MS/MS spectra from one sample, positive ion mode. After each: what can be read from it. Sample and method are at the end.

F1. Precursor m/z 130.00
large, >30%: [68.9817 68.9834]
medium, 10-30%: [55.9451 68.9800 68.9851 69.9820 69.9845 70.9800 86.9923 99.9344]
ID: Reads as inorganic or metal-containing ion. Observed at 0.3 min.

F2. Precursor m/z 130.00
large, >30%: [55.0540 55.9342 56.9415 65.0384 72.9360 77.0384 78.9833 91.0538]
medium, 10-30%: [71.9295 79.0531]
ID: Reads as inorganic or metal-containing ion. This scan alone may not settle the call. Observed at 2.2 min.

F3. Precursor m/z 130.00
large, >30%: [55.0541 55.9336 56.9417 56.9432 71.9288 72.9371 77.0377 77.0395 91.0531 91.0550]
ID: Unknown. Observed at 2.4 min.

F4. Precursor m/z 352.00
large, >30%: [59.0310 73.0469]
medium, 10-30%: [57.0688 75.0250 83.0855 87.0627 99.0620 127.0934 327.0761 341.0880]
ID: Fragments with one fitting formula: 83.0855 C6H11+. Observed at 2.5 min.

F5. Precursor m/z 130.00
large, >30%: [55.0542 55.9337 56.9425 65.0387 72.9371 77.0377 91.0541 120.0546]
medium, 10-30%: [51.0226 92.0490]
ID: No annotation. Observed at 3.4 min.

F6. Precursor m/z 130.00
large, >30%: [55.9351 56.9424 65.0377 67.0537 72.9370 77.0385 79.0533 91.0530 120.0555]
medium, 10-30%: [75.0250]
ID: Unknown. Observed at 3.4 min.

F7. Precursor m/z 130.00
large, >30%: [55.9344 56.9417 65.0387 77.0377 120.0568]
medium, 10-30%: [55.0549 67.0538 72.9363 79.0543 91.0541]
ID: Unassigned. Observed at 3.6 min.

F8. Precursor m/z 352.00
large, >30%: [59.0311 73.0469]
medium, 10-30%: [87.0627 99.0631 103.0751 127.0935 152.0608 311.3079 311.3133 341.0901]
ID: Fragments with one fitting formula: 103.0751 C5H11O2+. Observed at 3.7 min.

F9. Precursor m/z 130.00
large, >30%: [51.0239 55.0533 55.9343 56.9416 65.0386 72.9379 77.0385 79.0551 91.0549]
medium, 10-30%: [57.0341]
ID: No confident match or formula. Observed at 3.9 min.

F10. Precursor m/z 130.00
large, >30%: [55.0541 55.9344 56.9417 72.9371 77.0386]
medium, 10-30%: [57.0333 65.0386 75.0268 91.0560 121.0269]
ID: Unknown. Observed at 4.3 min.

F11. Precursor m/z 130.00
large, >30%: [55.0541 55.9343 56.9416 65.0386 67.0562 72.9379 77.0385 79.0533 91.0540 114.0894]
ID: Unknown. Observed at 5.1 min.

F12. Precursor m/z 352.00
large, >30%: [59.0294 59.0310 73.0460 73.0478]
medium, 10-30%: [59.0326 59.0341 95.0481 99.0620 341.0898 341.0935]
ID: Unknown. Observed at 5.3 min.

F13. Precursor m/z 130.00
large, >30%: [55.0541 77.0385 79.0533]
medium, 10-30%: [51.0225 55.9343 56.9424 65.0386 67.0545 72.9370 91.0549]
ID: Not annotated. Observed at 5.6 min.

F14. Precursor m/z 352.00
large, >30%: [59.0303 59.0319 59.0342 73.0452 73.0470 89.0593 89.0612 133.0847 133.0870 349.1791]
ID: No confident match or formula. Observed at 6.0 min.

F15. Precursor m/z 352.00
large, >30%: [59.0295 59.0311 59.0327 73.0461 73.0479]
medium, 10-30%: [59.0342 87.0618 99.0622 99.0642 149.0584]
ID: No annotation. Observed at 6.1 min.

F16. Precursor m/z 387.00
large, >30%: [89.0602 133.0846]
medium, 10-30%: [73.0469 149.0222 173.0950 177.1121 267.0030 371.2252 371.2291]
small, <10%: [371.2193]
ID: Fragments with one fitting formula: 89.0602 C4H9O2+. Often a marker: 89.0602 (polyethylene glycol unit); isomers are possible. Observed at 6.7 min.

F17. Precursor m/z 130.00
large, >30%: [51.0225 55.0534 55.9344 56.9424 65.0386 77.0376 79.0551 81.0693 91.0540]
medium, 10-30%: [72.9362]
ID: Unknown. Observed at 7.1 min.

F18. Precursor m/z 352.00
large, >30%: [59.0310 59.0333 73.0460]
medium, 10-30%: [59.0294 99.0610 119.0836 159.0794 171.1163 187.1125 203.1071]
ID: Unassigned. Observed at 7.8 min.

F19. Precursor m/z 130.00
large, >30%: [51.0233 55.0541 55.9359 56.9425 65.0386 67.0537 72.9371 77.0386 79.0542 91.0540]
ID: Unknown. Observed at 7.8 min.

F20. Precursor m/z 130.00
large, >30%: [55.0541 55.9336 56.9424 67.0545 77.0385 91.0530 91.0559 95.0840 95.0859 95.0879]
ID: Unknown. Observed at 7.9 min.

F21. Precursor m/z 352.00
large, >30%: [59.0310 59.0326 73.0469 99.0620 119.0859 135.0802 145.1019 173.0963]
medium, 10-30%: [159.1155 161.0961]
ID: Fragments with one fitting formula: 135.0802 C9H11O+, 119.0859 C9H11+. Observed at 9.0 min.

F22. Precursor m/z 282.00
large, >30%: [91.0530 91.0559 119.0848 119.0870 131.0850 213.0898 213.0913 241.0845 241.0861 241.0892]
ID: No annotation. Observed at 9.0 min.

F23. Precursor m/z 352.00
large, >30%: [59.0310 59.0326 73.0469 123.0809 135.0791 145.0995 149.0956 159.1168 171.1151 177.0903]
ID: Fragments with one fitting formula: 123.0809 C8H11O+. Observed at 9.0 min.

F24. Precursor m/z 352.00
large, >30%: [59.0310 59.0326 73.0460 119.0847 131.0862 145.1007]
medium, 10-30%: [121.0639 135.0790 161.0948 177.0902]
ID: Unassigned. Observed at 9.2 min.

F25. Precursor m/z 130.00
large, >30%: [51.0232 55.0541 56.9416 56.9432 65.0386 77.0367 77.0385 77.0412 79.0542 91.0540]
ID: Unassigned. Observed at 9.2 min.

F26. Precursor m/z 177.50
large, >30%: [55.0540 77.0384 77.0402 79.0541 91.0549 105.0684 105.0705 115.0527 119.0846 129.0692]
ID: Not annotated. Observed at 9.4 min.

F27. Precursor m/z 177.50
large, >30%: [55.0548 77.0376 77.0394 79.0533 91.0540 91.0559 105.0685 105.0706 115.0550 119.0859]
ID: Not annotated. Observed at 9.5 min.

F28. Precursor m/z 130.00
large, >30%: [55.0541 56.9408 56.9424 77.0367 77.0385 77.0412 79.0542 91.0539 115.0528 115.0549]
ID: Unassigned. Observed at 9.5 min.

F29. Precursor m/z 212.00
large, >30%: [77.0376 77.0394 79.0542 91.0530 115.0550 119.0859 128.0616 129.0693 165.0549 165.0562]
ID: Unknown. Observed at 9.5 min.

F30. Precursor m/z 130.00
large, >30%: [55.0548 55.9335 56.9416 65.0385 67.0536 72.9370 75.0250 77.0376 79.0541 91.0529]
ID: Unknown. Observed at 9.6 min.

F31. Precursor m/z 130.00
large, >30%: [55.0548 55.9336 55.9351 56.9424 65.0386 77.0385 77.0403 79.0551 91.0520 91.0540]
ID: No confident match or formula. Observed at 9.7 min.

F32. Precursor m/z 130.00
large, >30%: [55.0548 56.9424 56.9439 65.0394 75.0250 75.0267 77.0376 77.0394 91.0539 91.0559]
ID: Unknown. Observed at 9.7 min.

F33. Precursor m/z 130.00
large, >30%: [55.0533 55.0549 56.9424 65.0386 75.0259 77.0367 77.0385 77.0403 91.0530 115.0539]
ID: No annotation. Observed at 9.8 min.

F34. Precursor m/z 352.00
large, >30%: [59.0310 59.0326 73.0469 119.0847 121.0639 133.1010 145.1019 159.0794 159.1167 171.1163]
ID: No confident match or formula. Observed at 9.9 min.

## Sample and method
Study organism: Water
Material: river water passive sampler extract
Method: in-house method, reversed-phase LC-HRMS
Keywords: Network
Accession: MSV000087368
